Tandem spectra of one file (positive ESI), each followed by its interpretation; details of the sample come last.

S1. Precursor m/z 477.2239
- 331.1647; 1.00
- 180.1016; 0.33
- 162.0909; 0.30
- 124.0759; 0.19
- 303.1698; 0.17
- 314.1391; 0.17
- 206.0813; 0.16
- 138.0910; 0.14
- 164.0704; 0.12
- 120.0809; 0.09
Low-mass fragments fit 138.0910 C8H12NO+, 124.0759 C7H10NO+, 120.0809 C8H10N+. No formula scored well. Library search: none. Elutes at 5.1 min.

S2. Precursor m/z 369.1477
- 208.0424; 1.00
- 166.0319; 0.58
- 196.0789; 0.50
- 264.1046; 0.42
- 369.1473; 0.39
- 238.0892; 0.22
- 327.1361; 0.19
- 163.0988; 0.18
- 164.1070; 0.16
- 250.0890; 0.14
Losses from the precursor: C2H2O to 327.1361. Candidate ion formulas, none certain: C17H25N2O5S+ (score 0.82, explains 100%). The first would be C17H24N2O5S as [M+H]+. Assuming C17H25N2O5S+: assigned ions: 327.1361 C15H23N2O4S+, 264.1046 C14H18NO2S+, 250.0890 C13H16NO2S+, 238.0892 C12H16NO2S+, 208.0424 C10H10NO2S+, 196.0789 C10H14NOS+, 166.0319 C8H8NOS+, 164.1070 C10H14NO+. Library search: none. Elutes at 5.2 min.

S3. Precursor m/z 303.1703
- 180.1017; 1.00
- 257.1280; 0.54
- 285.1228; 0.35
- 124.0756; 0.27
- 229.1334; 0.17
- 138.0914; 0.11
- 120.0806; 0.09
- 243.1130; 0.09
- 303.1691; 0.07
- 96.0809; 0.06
Tentative composition C17H23N2O3+. Possibly formed in the source. Elutes at 4.9 min.
Peaks:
96.0809 C6H10N+
120.0806 C8H10N+
124.0756 C7H10NO+
138.0914 C8H12NO+
180.1017 C10H14NO2+
229.1334 C14H17N2O+
243.1130 C14H15N2O2+
257.1280 C15H17N2O2+
303.1691 C17H23N2O3+ precursor

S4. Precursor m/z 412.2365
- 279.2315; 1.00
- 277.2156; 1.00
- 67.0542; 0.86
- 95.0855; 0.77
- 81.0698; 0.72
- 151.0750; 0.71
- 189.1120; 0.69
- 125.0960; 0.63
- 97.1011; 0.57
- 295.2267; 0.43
C18H38NO7S+; most likely C18H34O7S as [M+NH4]+. No structure assigned. Elutes at 5.0 min.
Peaks:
67.0542 C5H7+
81.0698 C6H9+
95.0855 C7H11+
97.1011 C7H13+
125.0960 C8H13O+
151.0750 C9H11O2+
189.1120 C9H17O4+

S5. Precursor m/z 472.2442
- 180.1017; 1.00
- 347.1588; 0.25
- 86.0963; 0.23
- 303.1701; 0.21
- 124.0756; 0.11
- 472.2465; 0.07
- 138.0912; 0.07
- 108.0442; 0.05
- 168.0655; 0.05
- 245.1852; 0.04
Low-mass fragments fit 138.0912 C8H12NO+, 124.0756 C7H10NO+, 108.0442 C6H6NO+, 86.0963 C5H12N+. Often a marker: 86.0963 (leucine or isoleucine immonium); isomers are possible. Candidate ion formulas, none certain: C25H34N3O6+ (score 0.47, explains 93%). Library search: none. Elutes at 4.9 min.

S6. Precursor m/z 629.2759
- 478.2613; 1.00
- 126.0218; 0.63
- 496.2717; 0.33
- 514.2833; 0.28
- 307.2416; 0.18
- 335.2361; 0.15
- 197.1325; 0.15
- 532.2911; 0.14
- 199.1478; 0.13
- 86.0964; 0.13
C26H49N2O11S2+; most likely C26H45NO11S2 as [M+NH4]+. No structure assigned. Class: Steroids and steroid derivatives. Elutes at 4.8 min.
Peaks:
86.0964 C5H12N+
126.0218 C2H8NO3S+
197.1325 C15H17+
199.1478 C15H19+

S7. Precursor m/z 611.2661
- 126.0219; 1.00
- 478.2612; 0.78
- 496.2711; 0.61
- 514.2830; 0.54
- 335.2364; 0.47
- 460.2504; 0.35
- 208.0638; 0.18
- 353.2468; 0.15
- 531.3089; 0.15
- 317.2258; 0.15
C26H47N2O10S2+; most likely C26H43NO10S2 as [M+NH4]+. No structure assigned. Elutes at 4.9 min.
Peaks:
126.0219 C2H8NO3S+
208.0638 C7H14NO4S+
514.2830 C26H44NO7S+
531.3089 C26H47N2O7S+
Candidates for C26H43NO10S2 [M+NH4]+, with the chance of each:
CC(CCC(=O)NCCS(=O)(=O)O)C1CCC2C3C(=O)CC4CC(OS(=O)(=O)O)CCC4(C)C3CC(O)C12C (in silico), p=6%
CC(CCC(=O)NCCS(=O)(=O)O)C1CCC2C3C(OS(=O)(=O)O)CC4CC(=O)CCC4(C)C3CC(O)C12C (in silico), p=4%
none of these, p=90%

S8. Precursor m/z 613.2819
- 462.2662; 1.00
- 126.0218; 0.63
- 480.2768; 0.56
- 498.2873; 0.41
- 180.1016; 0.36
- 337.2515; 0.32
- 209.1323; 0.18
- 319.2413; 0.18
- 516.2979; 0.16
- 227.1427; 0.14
Ion formula C26H49N2O10S2+; adduct and structure open. Class: Steroids and steroid derivatives. Elutes at 5.4 min.
Peaks:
126.0218 C2H8NO3S+
180.1016 C10H14NO2+
227.1427 C16H19O+
516.2979 C26H46NO7S+

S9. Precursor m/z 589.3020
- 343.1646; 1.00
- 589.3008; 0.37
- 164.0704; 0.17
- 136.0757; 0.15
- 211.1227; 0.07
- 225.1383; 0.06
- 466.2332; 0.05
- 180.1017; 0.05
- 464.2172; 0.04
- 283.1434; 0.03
Tentatively C=CC1=C(C)C(CC2=NC(=Cc3[nH]c(CC4NC(=O)C(C)=C4CC)c(C)c3CCC(=O)O)C(CCC(=O)O)=C2C)NC1=O (C33H40N4O6, [M+H]+). Class: Tetrapyrroles and derivatives. Elutes at 4.8 min.
Peaks:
136.0757 C8H10NO+
164.0704 C9H10NO2+
180.1017 C10H14NO2+
211.1227 C14H15N2+
225.1383 C15H17N2+
343.1646 C19H23N2O4+
466.2332 C26H32N3O5+
589.3008 C33H41N4O6+ precursor
Candidates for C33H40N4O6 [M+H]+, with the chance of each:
C=CC1=C(C)C(CC2=NC(=Cc3[nH]c(CC4NC(=O)C(C)=C4CC)c(C)c3CCC(=O)O)C(CCC(=O)O)=C2C)NC1=O, p=64%
none of these, p=36%

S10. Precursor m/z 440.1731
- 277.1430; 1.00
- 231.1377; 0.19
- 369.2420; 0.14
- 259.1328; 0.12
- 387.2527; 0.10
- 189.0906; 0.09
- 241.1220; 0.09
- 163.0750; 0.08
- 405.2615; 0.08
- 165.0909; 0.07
Low-mass fragments fit 165.0909 C10H13O2+. Candidate ion formulas, none certain: C24H27ClN3O3+ (score 0.48, explains 84%). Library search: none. Elutes at 5.1 min.

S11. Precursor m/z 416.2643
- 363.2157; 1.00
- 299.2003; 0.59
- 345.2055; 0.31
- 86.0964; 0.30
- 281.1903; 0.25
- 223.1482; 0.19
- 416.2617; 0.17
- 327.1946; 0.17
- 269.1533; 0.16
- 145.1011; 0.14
Tentative composition C21H38NO7+. Elutes at 4.8 min.
Peaks:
145.1011 C11H13+
223.1482 C17H19+
269.1533 C18H21O2+
281.1903 C20H25O+
299.2003 C20H27O2+
327.1946 C21H27O3+
345.2055 C21H29O4+
363.2157 C21H31O5+
416.2617 C21H38NO7+ precursor

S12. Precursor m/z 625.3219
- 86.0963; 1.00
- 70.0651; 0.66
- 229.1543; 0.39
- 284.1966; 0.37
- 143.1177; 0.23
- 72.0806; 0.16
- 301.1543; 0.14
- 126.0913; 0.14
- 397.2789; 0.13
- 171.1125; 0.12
Tentative composition C33H45N4O8+. A better scan would help confirm this. Elutes at 5.2 min.
Peaks:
70.0651 C4H8N+
72.0806 C4H10N+
86.0963 C5H12N+
126.0913 C7H12NO+
143.1177 C7H15N2O+
171.1125 C8H15N2O2+
229.1543 C11H21N2O3+
284.1966 C14H26N3O3+
301.1543 C17H21N2O3+

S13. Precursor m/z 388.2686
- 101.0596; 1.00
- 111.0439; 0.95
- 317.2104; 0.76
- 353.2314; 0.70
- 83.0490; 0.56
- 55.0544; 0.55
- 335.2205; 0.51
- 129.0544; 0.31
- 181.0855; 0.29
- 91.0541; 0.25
Likely 6-keto-PGF1a, CCCCCC(O)C=CC1C(O)CC(O)C1CC(=O)CCCCC(=O)O or a close isomer (C20H34O6, [M+NH4]+). Class: Fatty Acyls. Elutes at 5.1 min.
Peaks:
55.0544 C4H7+
83.0490 C5H7O+
91.0541 C7H7+
101.0596 C5H9O2+
111.0439 C6H7O2+
129.0544 C6H9O3+
181.0855 C10H13O3+
317.2104 C20H29O3+
335.2205 C20H31O4+
353.2314 C20H33O5+
Candidates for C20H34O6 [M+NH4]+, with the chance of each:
6-keto-PGF1a, CCCCCC(O)C=CC1C(O)CC(O)C1CC(=O)CCCCC(=O)O, p=30%
CCCCCC(O)C=CC1C(O)CC2OC(C(O)CCCC(=O)O)CC21, p=5%
CCCCCC=CCC(O)C=CC(O)C1CC(O)C(CCCC(=O)O)O1, p=4%
none of these, p=61%

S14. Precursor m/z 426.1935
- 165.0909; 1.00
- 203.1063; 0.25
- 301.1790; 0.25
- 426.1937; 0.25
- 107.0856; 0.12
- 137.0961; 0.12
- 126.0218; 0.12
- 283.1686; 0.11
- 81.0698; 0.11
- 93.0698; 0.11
Tentative composition C21H32NO6S+. Elutes at 5.3 min.
Peaks:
81.0698 C6H9+
93.0698 C7H9+
107.0856 C8H11+
126.0218 C2H8NO3S+
137.0961 C9H13O+
165.0909 C10H13O2+
203.1063 C13H15O2+
283.1686 C19H23O2+
301.1790 C19H25O3+
426.1937 C21H32NO6S+ precursor

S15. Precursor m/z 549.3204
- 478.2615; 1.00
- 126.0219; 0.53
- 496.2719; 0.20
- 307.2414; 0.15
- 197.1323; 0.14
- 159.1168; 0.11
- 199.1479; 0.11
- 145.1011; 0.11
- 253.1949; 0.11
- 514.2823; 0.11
Tentatively CC(CC(O)C(=O)NCCS(=O)(=O)O)C1CCC2C3C(O)CC4CC(O)CCC4(C)C3CC(O)C12C or a related isomer (C26H45NO8S, [M+NH4]+). Class: Steroids and steroid derivatives. Elutes at 5.1 min.
Peaks:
126.0219 C2H8NO3S+
145.1011 C11H13+
159.1168 C12H15+
197.1323 C15H17+
199.1479 C15H19+
253.1949 C19H25+
478.2615 C26H40NO5S+
496.2719 C26H42NO6S+
514.2823 C26H44NO7S+
Candidates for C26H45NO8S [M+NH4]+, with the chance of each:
CC(CC(O)C(=O)NCCS(=O)(=O)O)C1CCC2C3C(O)CC4CC(O)CCC4(C)C3CC(O)C12C, p=25%
CC(CC(O)C(=O)NCCS(=O)(=O)O)C1CC(O)C2C3C(O)CC4CC(O)CCC4(C)C3CCC12C, p=7%
none of these, p=68%

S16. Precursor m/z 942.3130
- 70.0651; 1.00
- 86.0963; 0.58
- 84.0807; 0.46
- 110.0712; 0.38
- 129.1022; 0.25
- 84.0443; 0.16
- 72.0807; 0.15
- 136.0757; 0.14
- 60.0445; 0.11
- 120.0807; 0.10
Low-mass fragments fit 136.0757 C8H10NO+, 129.1022 C6H13N2O+, 120.0807 C8H10N+, 110.0712 C5H8N3+, 86.0963 C5H12N+, 84.0807 C5H10N+, 84.0443 C4H6NO+, 72.0807 C4H10N+, 70.0651 C4H8N+, 60.0445 C2H6NO+. Often a marker: 110.0712 (histidine immonium), 86.0963 (leucine or isoleucine immonium), 84.0807 (lysine or pipecolate immonium); isomers are possible. No formula scored well. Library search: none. Elutes at 4.9 min.

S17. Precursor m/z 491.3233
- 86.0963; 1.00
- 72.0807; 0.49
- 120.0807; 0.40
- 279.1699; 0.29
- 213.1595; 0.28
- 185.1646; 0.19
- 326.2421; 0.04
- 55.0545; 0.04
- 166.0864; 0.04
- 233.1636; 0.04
Tentatively CC(C)CC(N)C(=O)NC(CC(C)C)C(=O)NC(C(=O)NC(Cc1ccccc1)C(=O)O)C(C)C or a related isomer (C26H42N4O5, [M+H]+). Class: Polypeptides. Elutes at 4.9 min.
Peaks:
55.0545 C4H7+
72.0807 C4H10N+
86.0963 C5H12N+
120.0807 C8H10N+
166.0864 C9H12NO2+
185.1646 C10H21N2O+
213.1595 C11H21N2O2+
279.1699 C15H23N2O3+

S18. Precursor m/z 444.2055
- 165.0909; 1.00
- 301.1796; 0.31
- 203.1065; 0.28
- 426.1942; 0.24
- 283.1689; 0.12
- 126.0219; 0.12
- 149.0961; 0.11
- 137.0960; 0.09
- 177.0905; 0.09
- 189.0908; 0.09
Tentative composition C21H34NO7S+. This ion alone may not settle the call. Elutes at 5.2 min.
Peaks:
126.0219 C2H8NO3S+
137.0960 C9H13O+
149.0961 C10H13O+
165.0909 C10H13O2+
177.0905 C11H13O2+
189.0908 C12H13O2+
203.1065 C13H15O2+
283.1689 C19H23O2+
301.1796 C19H25O3+
426.1942 C21H32NO6S+

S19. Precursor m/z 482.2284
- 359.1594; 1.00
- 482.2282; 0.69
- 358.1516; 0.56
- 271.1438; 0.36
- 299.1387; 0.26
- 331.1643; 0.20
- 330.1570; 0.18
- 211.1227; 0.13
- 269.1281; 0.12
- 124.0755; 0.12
Candidate ion formulas, none certain: C26H32N3O6+ (score 0.58, explains 92%). The first would be C26H31N3O6 as [M+H]+. Assuming C26H32N3O6+: assigned ions: 359.1594 C19H23N2O5+, 331.1643 C18H23N2O4+, 299.1387 C17H19N2O3+, 271.1438 C16H19N2O2+, 269.1281 C16H17N2O2+, 211.1227 C14H15N2+, 124.0755 C7H10NO+. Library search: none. Elutes at 5.2 min.

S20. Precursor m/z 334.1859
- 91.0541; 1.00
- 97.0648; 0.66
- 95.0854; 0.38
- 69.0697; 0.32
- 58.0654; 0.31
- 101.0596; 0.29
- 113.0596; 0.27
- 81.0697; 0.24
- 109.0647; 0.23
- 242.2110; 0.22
Tentative composition C15H28NO7+. The call may need more than this one scan. Elutes at 5.3 min.
Peaks:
58.0654 C3H8N+
69.0697 C5H9+
81.0697 C6H9+
91.0541 C7H7+
95.0854 C7H11+
97.0648 C6H9O+
101.0596 C5H9O2+
109.0647 C7H9O+
113.0596 C6H9O2+

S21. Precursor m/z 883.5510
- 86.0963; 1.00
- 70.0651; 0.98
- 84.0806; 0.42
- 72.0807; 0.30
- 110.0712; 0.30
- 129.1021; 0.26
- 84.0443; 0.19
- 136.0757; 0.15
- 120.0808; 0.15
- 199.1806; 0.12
Low-mass fragments fit 136.0757 C8H10NO+, 129.1021 C6H13N2O+, 120.0808 C8H10N+, 110.0712 C5H8N3+, 86.0963 C5H12N+, 84.0806 C5H10N+, 84.0443 C4H6NO+, 72.0807 C4H10N+, 70.0651 C4H8N+. Often a marker: 136.0757 (tyrosine immonium), 110.0712 (histidine immonium), 86.0963 (leucine or isoleucine immonium); isomers are possible. No formula scored well. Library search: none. Elutes at 5.0 min.

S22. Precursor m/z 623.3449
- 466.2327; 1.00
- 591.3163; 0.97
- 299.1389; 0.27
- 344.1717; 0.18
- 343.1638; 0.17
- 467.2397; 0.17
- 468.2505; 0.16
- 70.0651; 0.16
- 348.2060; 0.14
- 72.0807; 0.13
Tentative composition C34H47N4O7+. Elutes at 5.0 min.
Peaks:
70.0651 C4H8N+
72.0807 C4H10N+
299.1389 C17H19N2O3+
343.1638 C19H23N2O4+
344.1717 C19H24N2O4+•
348.2060 C22H26N3O+
466.2327 C26H32N3O5+
467.2397 C26H33N3O5+•
591.3163 C33H43N4O6+

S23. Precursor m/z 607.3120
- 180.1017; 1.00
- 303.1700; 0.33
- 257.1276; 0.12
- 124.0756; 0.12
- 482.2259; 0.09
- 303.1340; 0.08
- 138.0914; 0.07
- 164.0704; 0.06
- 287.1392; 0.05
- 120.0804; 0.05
C33H43N4O7+; most likely C33H42N4O7 as [M+H]+. No structure assigned. Class: Tetrapyrroles and derivatives. Elutes at 5.3 min.
Peaks:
120.0804 C8H10N+
124.0756 C7H10NO+
138.0914 C8H12NO+
164.0704 C9H10NO2+
180.1017 C10H14NO2+
257.1276 C15H17N2O2+
287.1392 C16H19N2O3+
303.1340 C16H19N2O4+
303.1700 C17H23N2O3+

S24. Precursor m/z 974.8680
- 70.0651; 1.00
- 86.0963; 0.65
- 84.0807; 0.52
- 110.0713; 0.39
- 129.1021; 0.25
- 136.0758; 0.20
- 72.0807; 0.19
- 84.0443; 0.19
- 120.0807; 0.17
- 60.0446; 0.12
Low-mass fragments fit 136.0758 C8H10NO+, 129.1021 C6H13N2O+, 120.0807 C8H10N+, 110.0713 C5H8N3+, 86.0963 C5H12N+, 84.0807 C5H10N+, 84.0443 C4H6NO+, 72.0807 C4H10N+, 70.0651 C4H8N+, 60.0446 C2H6NO+. Often a marker: 136.0758 (tyrosine immonium), 120.0807 (phenylalanine immonium), 110.0713 (histidine immonium); isomers are possible. No formula scored well. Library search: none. Elutes at 4.9 min.

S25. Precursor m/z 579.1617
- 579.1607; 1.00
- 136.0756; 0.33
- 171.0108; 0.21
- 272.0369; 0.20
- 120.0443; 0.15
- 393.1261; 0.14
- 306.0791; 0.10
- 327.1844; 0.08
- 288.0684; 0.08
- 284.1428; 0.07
Ion formula C30H31N2O6S2+; adduct and structure open. Class: Benzene and substituted derivatives. Elutes at 4.9 min.
Peaks:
120.0443 C7H6NO+
136.0756 C8H10NO+
171.0108 C7H7O3S+
272.0369 C14H10NO3S+
284.1428 C21H18N+
288.0684 C15H14NO3S+
306.0791 C15H16NO4S+
327.1844 C23H23N2+
393.1261 C22H21N2O3S+
579.1607 C30H31N2O6S2+ precursor
Candidates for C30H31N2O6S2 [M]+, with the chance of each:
CCNc1ccc(C(=C2C=CC(=[N+](CC)Cc3cccc(S(=O)(=O)O)c3)C=C2)c2ccccc2S(=O)(=O)O)cc1, p=30%
none of these, p=70%

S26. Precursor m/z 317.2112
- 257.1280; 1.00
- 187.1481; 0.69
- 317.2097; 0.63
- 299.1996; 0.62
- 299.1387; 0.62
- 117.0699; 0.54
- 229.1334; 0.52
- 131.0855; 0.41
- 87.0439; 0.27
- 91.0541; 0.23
Ion formula C20H29O3+; adduct and structure open. Elutes at 5.3 min.
Peaks:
87.0439 C4H7O2+
91.0541 C7H7+
117.0699 C9H9+
131.0855 C10H11+
187.1481 C14H19+
299.1996 C20H27O2+
317.2097 C20H29O3+ precursor

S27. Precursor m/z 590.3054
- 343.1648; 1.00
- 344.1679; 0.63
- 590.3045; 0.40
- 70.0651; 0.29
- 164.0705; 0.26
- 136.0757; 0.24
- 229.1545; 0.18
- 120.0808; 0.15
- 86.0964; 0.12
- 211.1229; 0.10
Tentatively C=CC1=C(C)C(CC2=NC(=Cc3[nH]c(CC4NC(=O)C(C)=C4CC)c(C)c3CCC(=O)O)C(CCC(=O)O)=C2C)NC1=O (C33H40N4O6, [M+H]+). Class: Tetrapyrroles and derivatives. The selected precursor is its M+1 isotope peak. Elutes at 4.8 min.

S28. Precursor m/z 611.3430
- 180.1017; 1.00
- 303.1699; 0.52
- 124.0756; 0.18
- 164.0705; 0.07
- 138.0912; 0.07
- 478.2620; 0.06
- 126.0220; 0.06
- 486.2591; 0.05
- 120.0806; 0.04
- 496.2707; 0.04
Tentative composition C33H47N4O7+. The call may need more than this one scan. Elutes at 5.3 min.
Peaks:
120.0806 C8H10N+
124.0756 C7H10NO+
138.0912 C8H12NO+
164.0705 C9H10NO2+
180.1017 C10H14NO2+
303.1699 C17H23N2O3+
486.2591 C26H36N3O6+

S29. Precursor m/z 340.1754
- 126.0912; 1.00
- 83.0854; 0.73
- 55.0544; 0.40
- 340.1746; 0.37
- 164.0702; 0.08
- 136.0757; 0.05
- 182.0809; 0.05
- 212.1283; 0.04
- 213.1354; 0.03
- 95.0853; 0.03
Candidate ion formulas, none certain: C17H26NO6+ (score 0.90, explains 81%). Assuming C17H26NO6+: fragments: 212.1283 C11H18NO3+, 182.0809 C9H12NO3+, 164.0702 C9H10NO2+, 83.0854 C6H11+, 55.0544 C4H7+. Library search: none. Elutes at 4.8 min.

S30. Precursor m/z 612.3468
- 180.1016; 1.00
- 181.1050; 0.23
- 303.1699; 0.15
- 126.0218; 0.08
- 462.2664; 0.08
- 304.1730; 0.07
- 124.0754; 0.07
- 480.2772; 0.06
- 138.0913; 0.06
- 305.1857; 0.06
Low-mass fragments fit 138.0913 C8H12NO+, 124.0754 C7H10NO+. No formula scored well. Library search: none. Elutes at 5.4 min.

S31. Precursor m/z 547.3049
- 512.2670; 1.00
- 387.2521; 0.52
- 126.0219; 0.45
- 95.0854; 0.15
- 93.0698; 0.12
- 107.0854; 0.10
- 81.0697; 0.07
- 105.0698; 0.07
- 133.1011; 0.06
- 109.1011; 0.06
Tentative composition C26H47N2O8S+. This ion alone may not settle the call. Elutes at 5.1 min.
Peaks:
81.0697 C6H9+
93.0698 C7H9+
95.0854 C7H11+
105.0698 C8H9+
107.0854 C8H11+
109.1011 C8H13+
126.0219 C2H8NO3S+
133.1011 C10H13+
387.2521 C24H35O4+
512.2670 C26H42NO7S+

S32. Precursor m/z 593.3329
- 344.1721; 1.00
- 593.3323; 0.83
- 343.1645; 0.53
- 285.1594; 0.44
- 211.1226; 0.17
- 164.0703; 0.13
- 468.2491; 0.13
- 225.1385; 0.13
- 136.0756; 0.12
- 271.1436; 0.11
C33H45N4O6+; most likely C33H44N4O6 as [M+H]+. No structure assigned. Class: Tetrapyrroles and derivatives. Elutes at 5.1 min.
Peaks:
136.0756 C8H10NO+
164.0703 C9H10NO2+
211.1226 C14H15N2+
225.1385 C15H17N2+
271.1436 C16H19N2O2+
285.1594 C17H21N2O2+
343.1645 C19H23N2O4+
344.1721 C19H24N2O4+•
468.2491 C26H34N3O5+
593.3323 C33H45N4O6+ precursor
Candidates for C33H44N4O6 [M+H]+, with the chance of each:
CCC1=C(C)C(CC2=NC(=Cc3[nH]c(CC4NC(=O)C(C)C4CC)c(C)c3CCC(=O)O)C(CCC(=O)O)=C2C)NC1=O (in silico), p=17%
none of these, p=83%

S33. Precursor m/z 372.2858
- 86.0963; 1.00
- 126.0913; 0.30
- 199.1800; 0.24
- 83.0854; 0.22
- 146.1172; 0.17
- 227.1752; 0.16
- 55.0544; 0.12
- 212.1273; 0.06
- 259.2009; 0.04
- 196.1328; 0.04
Tentative composition C19H38N3O4+. The call may need more than this one scan. Elutes at 5.1 min.
Peaks:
55.0544 C4H7+
83.0854 C6H11+
86.0963 C5H12N+
126.0913 C7H12NO+
146.1172 C7H16NO2+
199.1800 C11H23N2O+
212.1273 C11H18NO3+
227.1752 C12H23N2O2+
259.2009 C13H27N2O3+

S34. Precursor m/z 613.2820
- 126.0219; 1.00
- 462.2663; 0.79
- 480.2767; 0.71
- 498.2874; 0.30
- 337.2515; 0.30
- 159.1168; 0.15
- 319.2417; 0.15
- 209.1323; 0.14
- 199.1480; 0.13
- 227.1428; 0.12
Tentatively 3-Sulfocholyltaurine, CC(CCC(=O)NCCS(=O)(=O)O)C1CCC2C3C(O)CC4CC(OS(=O)(=O)O)CCC4(C)C3CC(O)C12C or a related isomer (C26H45NO10S2, [M+NH4]+). Class: Steroids and steroid derivatives. Elutes at 4.8 min.
Peaks:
126.0219 C2H8NO3S+
159.1168 C12H15+
199.1480 C15H19+
227.1428 C16H19O+
Candidates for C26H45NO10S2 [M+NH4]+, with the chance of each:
3-Sulfocholyltaurine, CC(CCC(=O)NCCS(=O)(=O)O)C1CCC2C3C(O)CC4CC(OS(=O)(=O)O)CCC4(C)C3CC(O)C12C, p=26%
CC(CCC(=O)NCCS(=O)(=O)O)C1CCC2C3C(OS(=O)(=O)O)CC4CC(O)CCC4(C)C3CC(O)C12C, p=16%
none of these, p=58%

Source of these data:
Source: Mus musculus
Mass spectrometer: Q Exactive
Dataset: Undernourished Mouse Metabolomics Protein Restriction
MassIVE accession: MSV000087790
